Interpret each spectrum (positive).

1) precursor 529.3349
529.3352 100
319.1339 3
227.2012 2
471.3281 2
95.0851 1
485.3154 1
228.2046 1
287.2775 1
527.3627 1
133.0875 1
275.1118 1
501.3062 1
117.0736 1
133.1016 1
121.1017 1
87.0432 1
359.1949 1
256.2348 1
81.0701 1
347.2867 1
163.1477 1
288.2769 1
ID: Ion formula C26H50NaO9+; adduct and structure open. This scan alone may not settle the call. Elutes at 5.4 min.

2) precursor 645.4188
645.4192 100 C32H62NaO11+ (precursor)
171.1387 3 C10H19O2+
255.2334 3 C16H31O2+
501.3034 2 C24H46NaO9+
172.1424 2
89.0605 2 C4H9O2+
133.0856 1 C6H13O3+
642.4777 1
177.1130 1 C8H17O4+
227.2023 1 C14H27O2+
502.3084 1
285.2542 1
256.2364 1
643.4046 1
ID: Tentatively CCCCCCCC(=O)OCCOCCOCCOCCOCCOCCOCCOCCOC(=O)CCCCCCC or a related isomer (C32H62O11, [M+Na]+). Likely class: Fatty Acyls. Elutes at 5.4 min.
Candidates for C32H62O11 [M+Na]+, with the chance of each: CCCCCCCC(=O)OCCOCCOCCOCCOCCOCCOCCOCCOC(=O)CCCCCCC, p=0.19 | CCCCC(CC)C(=O)OCCOCCOCCOCCOCCOCCOCCOCCOC(=O)C(CC)CCCC, p=0.19 | CCCCCCCC(=O)OCCOCCOCCOCCOCCOCCOCCOCCOC(=O)C(CC)CCCC, p=0.07 | something else, p=0.55

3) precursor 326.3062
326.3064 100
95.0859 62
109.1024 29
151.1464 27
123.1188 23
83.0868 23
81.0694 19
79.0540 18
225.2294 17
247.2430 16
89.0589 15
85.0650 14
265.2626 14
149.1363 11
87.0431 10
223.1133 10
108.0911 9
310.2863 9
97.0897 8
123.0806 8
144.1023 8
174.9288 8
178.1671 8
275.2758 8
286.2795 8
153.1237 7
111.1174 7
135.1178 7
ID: Ion formula C20H40NO2+; adduct and structure open. Elutes at 5.6 min.

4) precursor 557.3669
557.3675 100 C28H54NaO9+ (precursor)
283.2638 18 C18H35O2+
89.0600 6 C4H9O2+
133.0860 6 C6H13O3+
284.2661 5
554.3337 4
255.2334 4 C16H31O2+
413.2529 3 C20H38NaO7+
554.8327 2
555.3430 2
177.1095 2
87.0446 2 C4H7O2+
259.2429 1 C19H31+
166.0939 1
175.0978 1 C8H15O4+
171.1373 1
146.0947 1
95.0868 1
144.0809 1
172.1394 1
260.2480 1
107.0849 1 C8H11+
111.1167 1 C8H15+
501.3758 1 C26H54NaO7+ (loss of C2O2)
131.0701 1 C6H11O3+
142.0220 1
525.2858 1
203.1802 1
ID: Best ion formula, uncertain: C28H54NaO9+. This scan alone may not settle the call. Elutes at 5.6 min.
Candidates for C28H54O9 [M+Na]+, with the chance of each: CCCCCCCCCCCCCCCC(=O)OCCOCCOCCOCCOCCOCC(=O)O, p=0.45 | something else, p=0.55

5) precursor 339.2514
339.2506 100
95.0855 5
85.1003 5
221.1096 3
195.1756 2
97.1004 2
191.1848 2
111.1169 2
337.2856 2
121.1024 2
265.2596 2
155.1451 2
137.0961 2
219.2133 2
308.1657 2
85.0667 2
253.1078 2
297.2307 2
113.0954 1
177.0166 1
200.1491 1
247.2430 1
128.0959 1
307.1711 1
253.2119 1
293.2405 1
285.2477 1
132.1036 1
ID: Ion formula C18H36NaO4+; adduct and structure open. This ion alone may not settle the call. Elutes at 5.7 min.

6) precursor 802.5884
283.2642 100 C18H35O2+
802.5897 24 C40H84NO14+ (precursor)
284.2673 19
89.0601 7 C4H9O2+
199.1694 6 C12H23O2+
785.5620 6 C40H81O14+ (loss of NH3)
133.0870 6 C6H13O3+
171.1387 5 C10H19O2+
800.5734 4
177.1131 3
786.5663 3
ID: Likely CCCCCCCCCCCCCCCC(=O)OCCOCCOCCOCCOCCOCCOCCOCCOCCOCCOCCOCCO or a close isomer (C40H80O14, [M+NH4]+). Likely class: Fatty Acyls. Elutes at 5.8 min.
Candidates for C40H80O14 [M+NH4]+, with the chance of each: CCCCCCCCCCCCCCCC(=O)OCCOCCOCCOCCOCCOCCOCCOCCOCCOCCOCCOCCO, p=0.71 | something else, p=0.29

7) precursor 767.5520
309.2799 100 C20H37O2+
310.2827 18
133.0861 11 C6H13O3+
89.0597 10 C4H9O2+
177.1136 6 C8H17O4+
764.5195 4
ID: Best ion formula, uncertain: C40H79O13+. Elutes at 6.0 min.
Candidates for C40H78O13 [M+H]+, with the chance of each: CCCCCCCCC=CCCCCCCCC(=O)OCCOCCOCCOCCOCCOCCOCCOCCOCCOCCOCCO (in silico), p=0.14 | something else, p=0.86

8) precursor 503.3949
309.2794 100 C20H37O2+
310.2837 20
311.2960 14 C20H39O2+
89.0600 4
133.0871 4
ID: C28H55O7+; most likely C28H54O7 as [M+H]+. No structure assigned. Elutes at 6.3 min.

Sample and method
Organism or sample type: Homo sapiens
Instrument: maXis
Study design: Stool or swab samples from American Gut Project participants were compared by dietary plant diversity: people eating more than 30 types of plants per week versus fewer than 10. Untargeted LC-MS data were processed with MZmine for feature-based molecular networking.
Method: maXis QTOF LC-MS
Study: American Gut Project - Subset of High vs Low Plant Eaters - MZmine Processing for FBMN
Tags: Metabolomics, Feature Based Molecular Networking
